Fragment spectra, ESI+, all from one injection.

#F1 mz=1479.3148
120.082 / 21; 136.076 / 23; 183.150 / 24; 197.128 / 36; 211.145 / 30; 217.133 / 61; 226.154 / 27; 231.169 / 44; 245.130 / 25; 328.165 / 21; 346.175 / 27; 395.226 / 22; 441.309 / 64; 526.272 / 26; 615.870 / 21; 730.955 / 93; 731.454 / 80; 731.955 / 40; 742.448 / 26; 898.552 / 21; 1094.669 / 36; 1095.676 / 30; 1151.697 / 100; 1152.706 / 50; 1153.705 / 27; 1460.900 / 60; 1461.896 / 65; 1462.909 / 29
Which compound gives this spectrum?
Fragments with one fitting formula: 136.076 C8H10NO+, 120.082 C8H10N+. Commonly read as 136.076 (tyrosine immonium), 120.082 (phenylalanine immonium), though other structures fit. Retention time: 325 s.

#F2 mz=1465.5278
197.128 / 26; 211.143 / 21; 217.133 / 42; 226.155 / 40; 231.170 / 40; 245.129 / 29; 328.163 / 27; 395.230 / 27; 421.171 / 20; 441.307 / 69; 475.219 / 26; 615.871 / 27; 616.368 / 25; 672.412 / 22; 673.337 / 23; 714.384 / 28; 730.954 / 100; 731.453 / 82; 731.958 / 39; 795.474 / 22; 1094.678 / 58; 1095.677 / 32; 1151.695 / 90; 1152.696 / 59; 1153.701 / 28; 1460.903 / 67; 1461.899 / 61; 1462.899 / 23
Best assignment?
No annotation. Retention time: 325 s.

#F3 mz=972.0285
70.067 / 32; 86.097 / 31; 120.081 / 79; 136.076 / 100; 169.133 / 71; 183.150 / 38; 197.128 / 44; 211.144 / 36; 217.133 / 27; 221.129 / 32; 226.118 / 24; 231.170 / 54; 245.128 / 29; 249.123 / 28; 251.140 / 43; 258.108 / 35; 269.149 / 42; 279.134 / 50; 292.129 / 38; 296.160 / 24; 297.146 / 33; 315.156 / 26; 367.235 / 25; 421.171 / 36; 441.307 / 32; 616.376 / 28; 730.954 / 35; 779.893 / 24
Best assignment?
Fragments with one fitting formula: 120.081 C8H10N+, 86.097 C5H12N+. Commonly read as 120.081 (phenylalanine immonium), 86.097 (leucine or isoleucine immonium), though other structures fit. Retention time: 315 s.

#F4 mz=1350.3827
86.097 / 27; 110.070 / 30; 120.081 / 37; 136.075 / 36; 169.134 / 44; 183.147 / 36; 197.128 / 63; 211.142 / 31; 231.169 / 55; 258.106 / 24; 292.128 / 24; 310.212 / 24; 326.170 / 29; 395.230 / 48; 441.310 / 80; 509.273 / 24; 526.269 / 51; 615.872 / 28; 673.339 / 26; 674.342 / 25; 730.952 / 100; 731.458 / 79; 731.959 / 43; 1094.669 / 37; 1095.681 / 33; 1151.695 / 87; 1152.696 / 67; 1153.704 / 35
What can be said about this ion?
Fragments with one fitting formula: 169.134 C9H17N2O+, 120.081 C8H10N+, 86.097 C5H12N+. Commonly read as 120.081 (phenylalanine immonium), 86.097 (leucine or isoleucine immonium), though other structures fit. Retention time: 317 s.

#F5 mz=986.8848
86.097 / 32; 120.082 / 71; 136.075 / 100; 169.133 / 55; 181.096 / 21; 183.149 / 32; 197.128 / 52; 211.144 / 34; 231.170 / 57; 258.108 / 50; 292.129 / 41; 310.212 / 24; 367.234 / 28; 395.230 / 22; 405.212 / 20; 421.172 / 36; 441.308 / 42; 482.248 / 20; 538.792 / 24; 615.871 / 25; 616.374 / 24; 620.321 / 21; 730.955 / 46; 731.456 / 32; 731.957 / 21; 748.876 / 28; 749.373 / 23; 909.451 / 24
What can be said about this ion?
Fragments with one fitting formula: 120.082 C8H10N+, 86.097 C5H12N+. Commonly read as 120.082 (phenylalanine immonium), 86.097 (leucine or isoleucine immonium), though other structures fit. Retention time: 322 s.

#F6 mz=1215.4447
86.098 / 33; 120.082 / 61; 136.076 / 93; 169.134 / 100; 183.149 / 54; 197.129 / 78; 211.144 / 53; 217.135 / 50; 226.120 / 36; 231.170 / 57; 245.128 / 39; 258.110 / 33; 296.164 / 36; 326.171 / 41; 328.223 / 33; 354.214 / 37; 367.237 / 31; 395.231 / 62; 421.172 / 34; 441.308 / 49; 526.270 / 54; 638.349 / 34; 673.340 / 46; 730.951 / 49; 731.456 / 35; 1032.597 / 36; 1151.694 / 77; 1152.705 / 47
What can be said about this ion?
Fragments with one fitting formula: 169.134 C9H17N2O+, 136.076 C8H10NO+, 120.082 C8H10N+. Commonly read as 136.076 (tyrosine immonium), 120.082 (phenylalanine immonium), though other structures fit. Retention time: 314 s.

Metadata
Source given for the study: food metagenome
Instrument: maXis
This injection: material: food and beverage; method: C18 RP-UHPLC, Bruker maXis Impact Q-TOF, positive mode LC-MS/MS; extract: ethanol
Title: Global Foodomics dataset 3500
